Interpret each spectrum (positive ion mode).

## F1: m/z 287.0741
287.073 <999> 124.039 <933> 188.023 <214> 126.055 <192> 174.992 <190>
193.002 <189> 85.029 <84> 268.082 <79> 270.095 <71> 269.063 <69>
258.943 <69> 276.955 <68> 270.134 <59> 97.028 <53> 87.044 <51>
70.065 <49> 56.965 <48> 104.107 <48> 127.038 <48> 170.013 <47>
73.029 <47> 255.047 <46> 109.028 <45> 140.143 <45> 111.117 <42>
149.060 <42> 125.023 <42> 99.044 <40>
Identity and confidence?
Tentative composition C11H12N4NaO4+. This ion alone may not settle the call. (p = 0.74). Eluted at 0.4 min.

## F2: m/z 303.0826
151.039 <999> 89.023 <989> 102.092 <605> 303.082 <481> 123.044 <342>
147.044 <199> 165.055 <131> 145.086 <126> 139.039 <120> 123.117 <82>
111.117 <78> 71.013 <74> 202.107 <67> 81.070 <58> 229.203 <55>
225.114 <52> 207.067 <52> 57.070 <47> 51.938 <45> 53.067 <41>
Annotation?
Low-mass fragments fit 89.023 C3H5O3+, 81.070 C6H9+, 71.013 C3H3O2+. Candidate ion formulas, none certain: C11H15N2O8+ (82% of fragment height); C12H19N2O3S2+ (82% of fragment height). Top candidate: [M+H]+ of C11H14N2O8. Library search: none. Eluted at 0.7 min.

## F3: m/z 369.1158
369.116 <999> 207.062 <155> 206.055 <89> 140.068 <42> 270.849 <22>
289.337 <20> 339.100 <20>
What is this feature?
Precursor loses C6H10O5 to 207.062. Ion C15H22NaO9+, likely [M+Na]+ of C15H22O9; structure open. (p = 0.83). Eluted at 0.8 min.
Chance of each structure for C15H22O9 [M+Na]+: COc1cc(COC2OC(CO)C(O)C(O)C2O)cc(OC)c1O: 0.20 | COc1cc(CO)cc(CO)c1OC1OC(CO)C(O)C(O)C1O: 0.04 | none of these: 0.76

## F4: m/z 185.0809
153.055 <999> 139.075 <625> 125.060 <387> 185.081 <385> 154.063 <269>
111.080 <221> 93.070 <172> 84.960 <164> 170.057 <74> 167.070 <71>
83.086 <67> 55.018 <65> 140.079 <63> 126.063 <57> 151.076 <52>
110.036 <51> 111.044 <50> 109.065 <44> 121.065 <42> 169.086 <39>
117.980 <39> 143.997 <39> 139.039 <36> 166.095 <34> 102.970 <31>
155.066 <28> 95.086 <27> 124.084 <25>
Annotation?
Precursor loses CH4O to 153.055, CH2O2 to 139.075, C2H4O2 to 125.060, C2H2O3 to 111.080. The ion is C9H13O4+. A better scan would help confirm this. (p = 0.97). Eluted at 1.6 min.

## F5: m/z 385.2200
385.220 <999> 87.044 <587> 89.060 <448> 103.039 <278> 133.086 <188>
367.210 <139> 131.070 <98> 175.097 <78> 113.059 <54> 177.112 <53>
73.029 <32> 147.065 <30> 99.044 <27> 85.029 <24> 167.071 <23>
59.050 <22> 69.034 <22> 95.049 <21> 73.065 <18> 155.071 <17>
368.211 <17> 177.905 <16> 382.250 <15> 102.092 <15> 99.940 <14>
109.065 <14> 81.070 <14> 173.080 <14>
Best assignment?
Precursor loses H2O to 367.210. Low-mass fragments fit 103.039 C4H7O3+, 89.060 C4H9O2+, 87.044 C4H7O2+, 73.029 C3H5O2+. Often a marker: 89.060 (polyethylene glycol unit); isomers are possible. Candidate ion formulas, none certain: C20H33O7+ (98% of fragment height); C18H34NaO7+ (98% of fragment height). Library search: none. Eluted at 1.9 min.

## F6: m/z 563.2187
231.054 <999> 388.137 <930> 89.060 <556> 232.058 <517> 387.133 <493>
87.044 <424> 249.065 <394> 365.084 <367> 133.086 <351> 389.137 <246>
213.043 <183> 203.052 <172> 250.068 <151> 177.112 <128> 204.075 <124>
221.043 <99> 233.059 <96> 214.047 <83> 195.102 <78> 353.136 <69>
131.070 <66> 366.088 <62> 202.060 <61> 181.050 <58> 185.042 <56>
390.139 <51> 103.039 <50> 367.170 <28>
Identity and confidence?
Low-mass fragments fit 103.039 C4H7O3+, 89.060 C4H9O2+, 87.044 C4H7O2+. Often a marker: 89.060 (polyethylene glycol unit); isomers are possible. Candidate ion formulas, none certain: C22H35N4O13+ (100% of fragment height). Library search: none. Eluted at 2.0 min.

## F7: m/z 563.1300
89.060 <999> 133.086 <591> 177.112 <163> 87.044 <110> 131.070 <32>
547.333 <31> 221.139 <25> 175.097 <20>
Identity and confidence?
Low-mass fragments fit 89.060 C4H9O2+, 87.044 C4H7O2+. Often a marker: 89.060 (polyethylene glycol unit); isomers are possible. No confident formula. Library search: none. Eluted at 2.1 min.

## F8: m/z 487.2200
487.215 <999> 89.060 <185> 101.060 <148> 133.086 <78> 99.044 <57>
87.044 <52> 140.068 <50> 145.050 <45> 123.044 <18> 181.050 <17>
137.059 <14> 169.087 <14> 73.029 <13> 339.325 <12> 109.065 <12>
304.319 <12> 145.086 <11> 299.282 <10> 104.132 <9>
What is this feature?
Low-mass fragments fit 89.060 C4H9O2+, 87.044 C4H7O2+, 73.029 C3H5O2+. Often a marker: 89.060 (polyethylene glycol unit); isomers are possible. No confident formula. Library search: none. Eluted at 2.1 min.

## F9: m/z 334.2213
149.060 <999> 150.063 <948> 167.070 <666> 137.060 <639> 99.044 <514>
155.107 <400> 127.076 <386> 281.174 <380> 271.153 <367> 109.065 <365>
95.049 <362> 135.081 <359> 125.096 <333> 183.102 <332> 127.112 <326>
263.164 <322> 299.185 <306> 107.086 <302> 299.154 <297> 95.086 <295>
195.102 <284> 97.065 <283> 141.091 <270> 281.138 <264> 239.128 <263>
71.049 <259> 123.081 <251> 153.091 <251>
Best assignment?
Precursor loses H2O + NH3 to 299.185. Ion C16H32NO6+, likely [M+NH4]+ of C16H28O6; structure open. A better scan would help confirm this. (p = 0.71). Eluted at 2.1 min.

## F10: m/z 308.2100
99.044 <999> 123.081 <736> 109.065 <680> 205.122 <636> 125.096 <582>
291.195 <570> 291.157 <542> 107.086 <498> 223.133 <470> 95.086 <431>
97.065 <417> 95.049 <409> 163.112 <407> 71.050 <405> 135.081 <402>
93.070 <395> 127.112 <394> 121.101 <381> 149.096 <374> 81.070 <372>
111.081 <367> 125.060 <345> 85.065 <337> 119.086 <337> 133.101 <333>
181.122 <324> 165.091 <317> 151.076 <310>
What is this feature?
Low-mass fragments fit 121.101 C9H13+, 107.086 C8H11+, 95.086 C7H11+, 93.070 C7H9+, 81.070 C6H9+. No confident formula. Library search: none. Eluted at 2.3 min.

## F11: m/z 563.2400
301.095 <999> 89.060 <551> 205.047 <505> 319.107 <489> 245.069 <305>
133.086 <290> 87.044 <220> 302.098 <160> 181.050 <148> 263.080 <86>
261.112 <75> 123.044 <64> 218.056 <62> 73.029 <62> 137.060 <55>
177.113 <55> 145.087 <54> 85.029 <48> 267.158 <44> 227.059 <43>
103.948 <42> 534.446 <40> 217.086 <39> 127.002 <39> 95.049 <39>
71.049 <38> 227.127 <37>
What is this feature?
Low-mass fragments fit 89.060 C4H9O2+, 87.044 C4H7O2+, 73.029 C3H5O2+. Often a marker: 89.060 (polyethylene glycol unit); isomers are possible. No confident formula. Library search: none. Eluted at 2.3 min.

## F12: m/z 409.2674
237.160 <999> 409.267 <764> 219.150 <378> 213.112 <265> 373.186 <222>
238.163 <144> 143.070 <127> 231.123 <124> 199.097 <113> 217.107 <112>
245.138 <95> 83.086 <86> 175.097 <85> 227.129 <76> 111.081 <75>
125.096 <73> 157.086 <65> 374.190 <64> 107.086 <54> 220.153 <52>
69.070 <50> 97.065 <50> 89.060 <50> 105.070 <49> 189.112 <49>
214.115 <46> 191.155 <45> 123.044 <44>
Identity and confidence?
Low-mass fragments fit 107.086 C8H11+, 89.060 C4H9O2+, 83.086 C6H11+, 69.070 C5H9+. No confident formula. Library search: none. Eluted at 2.6 min.

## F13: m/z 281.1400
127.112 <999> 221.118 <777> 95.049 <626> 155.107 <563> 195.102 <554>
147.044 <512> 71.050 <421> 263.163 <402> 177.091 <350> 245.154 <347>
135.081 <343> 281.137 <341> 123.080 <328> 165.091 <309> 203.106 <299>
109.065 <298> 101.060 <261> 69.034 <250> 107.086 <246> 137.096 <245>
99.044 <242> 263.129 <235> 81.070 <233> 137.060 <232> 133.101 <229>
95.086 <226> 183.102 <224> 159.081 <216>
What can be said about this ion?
Precursor loses H2O to 263.129, C2H4O2 to 221.118. Ion C15H21O5+, likely [M+H]+ of C15H20O5; structure open. (p = 0.75). Eluted at 2.7 min.
Chance of each structure for C15H20O5 [M+H]+: Phaseic acid, CC(C=CC1(O)C2(C)COC1(C)CC(=O)C2)=CC(=O)O: 0.31 | none of these: 0.69

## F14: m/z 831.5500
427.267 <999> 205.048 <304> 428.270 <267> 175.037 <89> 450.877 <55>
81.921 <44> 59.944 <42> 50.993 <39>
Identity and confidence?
Tentative composition C42H80NaO14+. This ion alone may not settle the call. (p = 0.66). Eluted at 2.9 min.

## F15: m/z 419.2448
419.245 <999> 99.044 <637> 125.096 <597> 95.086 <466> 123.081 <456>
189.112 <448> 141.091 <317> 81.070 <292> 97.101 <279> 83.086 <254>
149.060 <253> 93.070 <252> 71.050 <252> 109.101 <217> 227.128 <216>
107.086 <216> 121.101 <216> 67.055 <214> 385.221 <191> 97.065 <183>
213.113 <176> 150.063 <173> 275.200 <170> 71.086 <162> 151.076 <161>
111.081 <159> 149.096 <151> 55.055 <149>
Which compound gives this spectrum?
Low-mass fragments fit 97.101 C7H13+, 95.086 C7H11+, 93.070 C7H9+, 83.086 C6H11+, 81.070 C6H9+. Candidate ion formulas, none certain: C24H35O6+ (96% of fragment height). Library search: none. Eluted at 2.9 min.

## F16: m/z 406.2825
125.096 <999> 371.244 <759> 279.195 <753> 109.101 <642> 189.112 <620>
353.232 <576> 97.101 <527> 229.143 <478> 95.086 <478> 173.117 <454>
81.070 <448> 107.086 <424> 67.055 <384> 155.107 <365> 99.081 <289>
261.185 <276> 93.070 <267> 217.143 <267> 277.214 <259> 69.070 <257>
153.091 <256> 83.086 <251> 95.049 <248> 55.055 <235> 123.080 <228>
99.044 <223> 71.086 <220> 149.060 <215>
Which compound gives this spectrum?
Precursor loses H2O + NH3 to 371.244. Tentative composition C20H40NO7+. This ion alone may not settle the call. (p = 0.63). Eluted at 3.2 min.

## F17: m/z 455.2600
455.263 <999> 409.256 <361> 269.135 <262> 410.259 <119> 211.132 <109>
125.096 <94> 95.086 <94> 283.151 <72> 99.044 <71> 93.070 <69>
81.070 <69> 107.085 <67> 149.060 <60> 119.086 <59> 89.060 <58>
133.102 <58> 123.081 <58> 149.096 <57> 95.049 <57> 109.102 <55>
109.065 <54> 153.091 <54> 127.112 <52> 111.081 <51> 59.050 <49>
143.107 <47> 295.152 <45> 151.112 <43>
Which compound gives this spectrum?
Precursor loses CH2O2 to 409.256. Tentative composition C22H40NaO8+. This ion alone may not settle the call. (p = 0.70). Eluted at 3.2 min.

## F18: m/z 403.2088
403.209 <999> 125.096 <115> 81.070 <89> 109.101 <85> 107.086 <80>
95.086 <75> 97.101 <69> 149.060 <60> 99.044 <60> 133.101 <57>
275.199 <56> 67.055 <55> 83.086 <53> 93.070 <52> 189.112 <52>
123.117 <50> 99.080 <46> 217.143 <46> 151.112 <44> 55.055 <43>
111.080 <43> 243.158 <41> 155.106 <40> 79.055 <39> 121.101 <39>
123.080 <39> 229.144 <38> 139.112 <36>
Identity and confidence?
A weak lead: MG 18:5;O2, C21H32O6, [M+Na]+. This ion alone may not settle the call. (p = 0.72). Eluted at 3.2 min.

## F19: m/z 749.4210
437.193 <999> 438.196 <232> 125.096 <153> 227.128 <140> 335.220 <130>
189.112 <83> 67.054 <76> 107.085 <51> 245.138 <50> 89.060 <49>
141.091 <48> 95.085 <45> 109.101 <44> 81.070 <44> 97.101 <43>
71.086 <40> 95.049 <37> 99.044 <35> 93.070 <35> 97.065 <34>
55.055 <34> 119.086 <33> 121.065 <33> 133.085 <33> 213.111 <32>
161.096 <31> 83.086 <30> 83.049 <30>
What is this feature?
Low-mass fragments fit 107.085 C8H11+, 67.054 C5H7+. No confident formula. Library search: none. Eluted at 3.7 min.

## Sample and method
Organism: Homo sapiens
MS platform: Q Exactive
Sample: extract: ethanol-water (9:1); material: oral cavity swab; method: C18 reverse phase, positive ESI, Q Exactive; time: day 3
